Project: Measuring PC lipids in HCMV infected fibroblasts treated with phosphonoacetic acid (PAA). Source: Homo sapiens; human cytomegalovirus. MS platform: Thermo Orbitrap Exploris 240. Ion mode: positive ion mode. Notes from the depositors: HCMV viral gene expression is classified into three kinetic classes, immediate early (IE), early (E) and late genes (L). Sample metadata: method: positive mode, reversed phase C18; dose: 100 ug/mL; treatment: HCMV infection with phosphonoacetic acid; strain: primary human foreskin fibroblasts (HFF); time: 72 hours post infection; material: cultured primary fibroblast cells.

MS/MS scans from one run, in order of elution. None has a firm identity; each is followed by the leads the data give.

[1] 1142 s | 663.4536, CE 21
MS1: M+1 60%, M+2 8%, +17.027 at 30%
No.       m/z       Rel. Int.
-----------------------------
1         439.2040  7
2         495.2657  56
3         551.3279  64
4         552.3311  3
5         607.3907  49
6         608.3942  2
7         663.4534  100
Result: Likely Tris(2,4-di-tert-butylphenyl)phosphate, CC(C)(C)c1ccc(OP(=O)(Oc2ccc(C(C)(C)C)cc2C(C)(C)C)Oc2ccc(C(C)(C)C)cc2C(C)(C)C)c(C(C)(C)C)c1 (C42H63O4P, [M+H]+). Likely class: Organic phosphoric acids and derivatives. Confidence 0.81.
Structure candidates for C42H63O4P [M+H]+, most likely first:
  Tris(2,4-di-tert-butylphenyl)phosphate, CC(C)(C)c1ccc(OP(=O)(Oc2ccc(C(C)(C)C)cc2C(C)(C)C)Oc2ccc(C(C)(C)C)cc2C(C)(C)C)c(C(C)(C)C)c1: 0.81
  none of these: 0.19
Annotated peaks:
  m/z 439.2040 C26H32O4P+
  m/z 495.2657 C30H40O4P+
  m/z 551.3279 C34H48O4P+
  m/z 607.3907 C38H56O4P+
  m/z 663.4534 precursor

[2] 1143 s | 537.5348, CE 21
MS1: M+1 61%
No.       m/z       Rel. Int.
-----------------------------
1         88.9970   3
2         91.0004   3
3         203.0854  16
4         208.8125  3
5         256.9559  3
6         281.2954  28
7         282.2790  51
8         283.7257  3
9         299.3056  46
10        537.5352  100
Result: Likely N-[2-(hexadecanoylamino)ethyl]hexadecanamide, CCCCCCCCCCCCCCCC(=O)NCCNC(=O)CCCCCCCCCCCCCCC or a close isomer (C34H68N2O2, [M+H]+). Likely class: Fatty Acyls. Confidence 0.70.
Structure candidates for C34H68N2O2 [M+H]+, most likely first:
  N-[2-(hexadecanoylamino)ethyl]hexadecanamide, CCCCCCCCCCCCCCCC(=O)NCCNC(=O)CCCCCCCCCCCCCCC: 0.70
  2-hexyl-N-[2-(2-hexyldecanoylamino)ethyl]decanamide, CCCCCCCCC(CCCCCC)C(=O)NCCNC(=O)C(CCCCCC)CCCCCCCC: 0.04
  none of these: 0.26
Annotated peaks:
  m/z 281.2954 C18H37N2+
  m/z 282.2790 C18H36NO+
  m/z 299.3056 C18H39N2O+
  m/z 537.5352 precursor

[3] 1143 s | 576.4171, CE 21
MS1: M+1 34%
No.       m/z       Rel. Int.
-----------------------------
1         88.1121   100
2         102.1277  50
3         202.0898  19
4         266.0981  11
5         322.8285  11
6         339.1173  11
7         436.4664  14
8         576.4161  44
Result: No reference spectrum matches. No formula scored well.
